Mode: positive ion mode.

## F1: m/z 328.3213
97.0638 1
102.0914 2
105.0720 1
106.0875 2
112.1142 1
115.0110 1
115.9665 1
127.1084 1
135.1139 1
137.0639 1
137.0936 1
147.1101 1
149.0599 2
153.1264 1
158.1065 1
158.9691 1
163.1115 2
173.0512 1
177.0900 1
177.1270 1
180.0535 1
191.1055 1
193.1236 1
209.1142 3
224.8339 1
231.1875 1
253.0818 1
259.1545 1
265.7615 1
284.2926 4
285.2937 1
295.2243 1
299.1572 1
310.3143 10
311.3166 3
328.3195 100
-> Best ion formula, uncertain: C20H42NO2+. tR 585 s.

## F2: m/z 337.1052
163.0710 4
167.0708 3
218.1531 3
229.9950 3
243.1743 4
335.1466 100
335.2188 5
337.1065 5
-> Best ion formula, uncertain: C18H18NaO5+. Another ion of the same compound would help confirm this. Much of the strong signal is not assigned to this ion. tR 595 s.

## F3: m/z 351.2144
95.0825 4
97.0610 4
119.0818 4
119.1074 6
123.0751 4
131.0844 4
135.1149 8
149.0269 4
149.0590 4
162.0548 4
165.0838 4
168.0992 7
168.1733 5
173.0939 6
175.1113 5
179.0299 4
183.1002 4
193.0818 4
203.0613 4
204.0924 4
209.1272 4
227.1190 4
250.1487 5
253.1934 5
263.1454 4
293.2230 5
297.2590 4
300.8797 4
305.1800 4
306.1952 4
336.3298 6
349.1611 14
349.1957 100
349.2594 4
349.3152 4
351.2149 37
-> Best ion formula, uncertain: C18H32NaO5+. The call may need more than this one scan. tR 594 s.

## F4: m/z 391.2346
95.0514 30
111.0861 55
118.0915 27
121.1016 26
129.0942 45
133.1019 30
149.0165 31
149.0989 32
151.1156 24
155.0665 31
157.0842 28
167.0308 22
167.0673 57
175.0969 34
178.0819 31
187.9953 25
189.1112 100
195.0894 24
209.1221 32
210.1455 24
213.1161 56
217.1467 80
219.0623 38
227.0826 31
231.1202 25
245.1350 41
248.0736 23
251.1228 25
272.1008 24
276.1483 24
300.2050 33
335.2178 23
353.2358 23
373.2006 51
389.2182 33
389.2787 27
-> Best ion formula, uncertain: C19H35O8+. A better scan would help confirm this. tR 571 s.

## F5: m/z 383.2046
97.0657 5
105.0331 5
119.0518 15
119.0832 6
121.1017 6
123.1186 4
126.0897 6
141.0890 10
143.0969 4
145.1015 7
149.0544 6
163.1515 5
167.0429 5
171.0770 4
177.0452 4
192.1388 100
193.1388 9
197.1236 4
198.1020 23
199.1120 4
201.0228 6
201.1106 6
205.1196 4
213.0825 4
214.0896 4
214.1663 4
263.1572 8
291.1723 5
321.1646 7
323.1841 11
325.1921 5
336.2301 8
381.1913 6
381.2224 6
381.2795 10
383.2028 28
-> Mass differences fit C2H4O2 to 323.1841. By mass alone: 121.1017 C9H13+. No formula scored well. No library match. tR 614 s.

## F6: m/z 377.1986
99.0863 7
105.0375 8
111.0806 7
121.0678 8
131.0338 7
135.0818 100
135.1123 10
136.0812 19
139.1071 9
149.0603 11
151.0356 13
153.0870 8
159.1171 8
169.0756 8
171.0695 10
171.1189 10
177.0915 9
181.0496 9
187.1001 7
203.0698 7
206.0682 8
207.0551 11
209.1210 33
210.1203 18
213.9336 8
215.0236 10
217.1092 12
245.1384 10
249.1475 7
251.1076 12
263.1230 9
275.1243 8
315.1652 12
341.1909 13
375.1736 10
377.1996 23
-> The ion is C21H29O6+. A better scan would help confirm this. tR 560 s.

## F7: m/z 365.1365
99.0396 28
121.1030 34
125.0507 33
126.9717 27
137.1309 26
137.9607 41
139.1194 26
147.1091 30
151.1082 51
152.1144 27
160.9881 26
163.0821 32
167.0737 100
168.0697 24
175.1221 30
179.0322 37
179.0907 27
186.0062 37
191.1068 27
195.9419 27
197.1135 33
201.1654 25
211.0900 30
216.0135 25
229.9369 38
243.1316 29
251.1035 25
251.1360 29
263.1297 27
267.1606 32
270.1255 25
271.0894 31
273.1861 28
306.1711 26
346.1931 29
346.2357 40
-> Mass differences fit H3PO4 to 267.1606. By mass alone: 121.1030 C9H13+. No formula scored well. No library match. tR 539 s.

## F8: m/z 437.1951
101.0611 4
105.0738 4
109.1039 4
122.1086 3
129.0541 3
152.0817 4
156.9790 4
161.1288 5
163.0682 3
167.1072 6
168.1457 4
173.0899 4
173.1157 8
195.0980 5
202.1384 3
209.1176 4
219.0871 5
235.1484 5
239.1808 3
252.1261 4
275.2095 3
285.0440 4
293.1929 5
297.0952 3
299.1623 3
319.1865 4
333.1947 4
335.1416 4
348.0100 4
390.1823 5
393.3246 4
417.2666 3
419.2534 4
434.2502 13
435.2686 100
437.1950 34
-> Best ion formula, uncertain: C24H30NaO6+. Another ion of the same compound would help confirm this. Much of the strong signal is not assigned to this ion. tR 623 s.

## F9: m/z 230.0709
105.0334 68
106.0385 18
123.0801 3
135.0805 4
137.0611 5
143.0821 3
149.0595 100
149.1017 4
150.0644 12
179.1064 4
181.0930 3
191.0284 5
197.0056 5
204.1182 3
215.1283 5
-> Formula candidates: C10H13KN3O+ (68% of fragment height). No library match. tR 563 s.

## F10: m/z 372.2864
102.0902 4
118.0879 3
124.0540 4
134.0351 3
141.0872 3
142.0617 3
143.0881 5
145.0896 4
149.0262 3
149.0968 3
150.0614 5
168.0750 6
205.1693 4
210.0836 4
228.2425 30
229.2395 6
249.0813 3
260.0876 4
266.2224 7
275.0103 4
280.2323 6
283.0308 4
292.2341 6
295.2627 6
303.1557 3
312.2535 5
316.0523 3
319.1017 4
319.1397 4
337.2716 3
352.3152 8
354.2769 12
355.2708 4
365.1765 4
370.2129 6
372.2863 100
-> Mass differences fit H2O to 354.2769. By mass alone: 118.0879 C5H12NO2+. Formula candidates: C19H38N3O4+ (51% of fragment height). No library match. tR 556 s.

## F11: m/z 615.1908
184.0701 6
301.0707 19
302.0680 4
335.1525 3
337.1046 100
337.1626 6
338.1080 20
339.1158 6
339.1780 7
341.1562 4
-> No formula scored well. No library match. tR 536 s.

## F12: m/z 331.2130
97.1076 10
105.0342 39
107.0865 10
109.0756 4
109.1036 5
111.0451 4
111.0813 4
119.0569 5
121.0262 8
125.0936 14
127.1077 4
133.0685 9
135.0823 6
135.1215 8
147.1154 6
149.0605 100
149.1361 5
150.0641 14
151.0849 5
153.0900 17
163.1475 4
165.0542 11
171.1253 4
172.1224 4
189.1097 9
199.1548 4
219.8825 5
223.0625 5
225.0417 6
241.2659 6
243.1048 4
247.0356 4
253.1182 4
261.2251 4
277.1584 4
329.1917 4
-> Best ion formula, uncertain: C17H31O6+. Another ion of the same compound would help confirm this. Confidence 0.63. tR 614 s.
Peak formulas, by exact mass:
- m/z 165.0542 C9H9O3+
- m/z 153.0900 C9H13O2+
- m/z 149.0605 C9H9O2+
- m/z 147.1154 C11H15+
- m/z 135.0823 C9H11O+
- m/z 111.0813 C7H11O+
- m/z 107.0865 C8H11+
- m/z 105.0342 C7H5O+

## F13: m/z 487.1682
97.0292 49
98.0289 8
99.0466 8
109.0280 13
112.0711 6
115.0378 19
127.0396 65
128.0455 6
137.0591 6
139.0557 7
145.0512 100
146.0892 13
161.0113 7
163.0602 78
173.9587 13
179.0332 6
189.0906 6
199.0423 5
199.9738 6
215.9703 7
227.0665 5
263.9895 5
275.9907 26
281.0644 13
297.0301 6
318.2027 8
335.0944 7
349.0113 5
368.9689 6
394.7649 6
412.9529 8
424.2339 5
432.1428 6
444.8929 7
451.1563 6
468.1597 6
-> Ion C18H31O15+, likely [M+H]+ of C18H30O15; structure open. Class: Organooxygen compounds. Confidence 0.75. tR 80 s.
Peak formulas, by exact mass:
- m/z 335.0944 C13H19O10+
- m/z 297.0301 C5H13O14+
- m/z 189.0906 C12H13O2+
- m/z 179.0332 C9H7O4+
- m/z 163.0602 C6H11O5+
- m/z 145.0512 C6H9O4+
- m/z 139.0557 C11H7+
- m/z 137.0591 C8H9O2+
- m/z 127.0396 C6H7O3+
- m/z 115.0378 C5H7O3+
- m/z 109.0280 C6H5O2+
- m/z 97.0292 C5H5O2+

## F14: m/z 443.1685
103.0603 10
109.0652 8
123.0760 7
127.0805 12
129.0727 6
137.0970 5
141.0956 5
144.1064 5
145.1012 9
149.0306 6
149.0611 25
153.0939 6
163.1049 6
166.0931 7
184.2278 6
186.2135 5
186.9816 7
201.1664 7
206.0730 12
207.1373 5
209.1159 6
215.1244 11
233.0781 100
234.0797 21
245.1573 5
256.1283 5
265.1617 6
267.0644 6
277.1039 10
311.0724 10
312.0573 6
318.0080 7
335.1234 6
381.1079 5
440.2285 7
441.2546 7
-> Best ion formula, uncertain: C22H28NaO8+. Confidence 0.60. tR 563 s.
Peak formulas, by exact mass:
- m/z 335.1234 C19H20NaO4+
- m/z 311.0724 C12H16NaO8+
- m/z 267.0644 C14H12NaO4+
- m/z 215.1244 C9H20NaO4+
- m/z 149.0611 C9H9O2+
- m/z 145.1012 C11H13+
- m/z 137.0970 C9H13O+
- m/z 109.0652 C7H9O+

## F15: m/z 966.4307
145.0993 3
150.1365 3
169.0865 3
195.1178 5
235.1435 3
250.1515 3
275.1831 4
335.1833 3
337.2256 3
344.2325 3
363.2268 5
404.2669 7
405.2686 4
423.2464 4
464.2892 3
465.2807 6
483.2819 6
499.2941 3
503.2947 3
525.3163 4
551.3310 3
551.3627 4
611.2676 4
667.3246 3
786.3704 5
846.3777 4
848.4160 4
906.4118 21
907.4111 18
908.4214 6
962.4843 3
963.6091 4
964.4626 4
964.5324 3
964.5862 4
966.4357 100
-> Mass differences fit C2H4O2 to 906.4118, C6H12O6 to 786.3704. No formula scored well. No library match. tR 639 s.

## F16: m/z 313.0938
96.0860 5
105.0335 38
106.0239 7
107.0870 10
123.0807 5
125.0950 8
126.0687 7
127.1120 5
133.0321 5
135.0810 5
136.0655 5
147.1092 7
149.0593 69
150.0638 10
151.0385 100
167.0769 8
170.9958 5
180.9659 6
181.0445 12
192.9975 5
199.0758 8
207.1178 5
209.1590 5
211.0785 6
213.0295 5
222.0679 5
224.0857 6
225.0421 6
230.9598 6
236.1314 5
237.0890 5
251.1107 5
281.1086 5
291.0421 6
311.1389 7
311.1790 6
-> Mass differences fit C6H10O5 to 151.0385. By mass alone: 107.0870 C8H11+. No formula scored well. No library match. tR 523 s.

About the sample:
Species named by the depositors: Colostethus panamansis
Acquired on: maXis
This injection: extract: ethyl acetate; medium: R2A broth; setting: ventral skin
Data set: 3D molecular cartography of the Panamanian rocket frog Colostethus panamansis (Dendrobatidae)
Tags: Colostethus panamansis, 3D molecular cartography, skin-associated bacteria
Repository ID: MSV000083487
